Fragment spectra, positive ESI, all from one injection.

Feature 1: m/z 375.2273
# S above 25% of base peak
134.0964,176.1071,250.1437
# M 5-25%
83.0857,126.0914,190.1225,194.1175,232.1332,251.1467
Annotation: Small ions: 134.0964 C9H12N+, 83.0857 C6H11+. Candidate ion formulas, none certain: C21H31N2O4+ 0.40. Elutes at 3.7 min.

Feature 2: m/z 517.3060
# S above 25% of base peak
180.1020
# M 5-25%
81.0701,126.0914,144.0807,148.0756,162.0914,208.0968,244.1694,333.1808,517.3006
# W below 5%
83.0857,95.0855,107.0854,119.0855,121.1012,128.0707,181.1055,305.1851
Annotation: Small ions: 144.0807 C10H10N+, 81.0701 C6H9+. Candidate ion formulas, none certain: C32H41N2O4+ 0.10. Elutes at 3.7 min.

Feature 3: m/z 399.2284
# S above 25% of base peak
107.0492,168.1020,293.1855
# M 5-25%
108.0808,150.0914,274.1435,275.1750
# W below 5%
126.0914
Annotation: Ion C23H31N2O4+, likely [M+H]+ of C23H30N2O4; structure open. (p = 0.84). Elutes at 3.7 min.

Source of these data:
Organism: Homo sapiens
Instrument: Q Exactive
Sample metadata: method: C18 positive ESI, Q Exactive; extract: ethanol-water (9:1); clinical group: healthy; material: feces
Dataset: Amerindians UrbanizationGradient
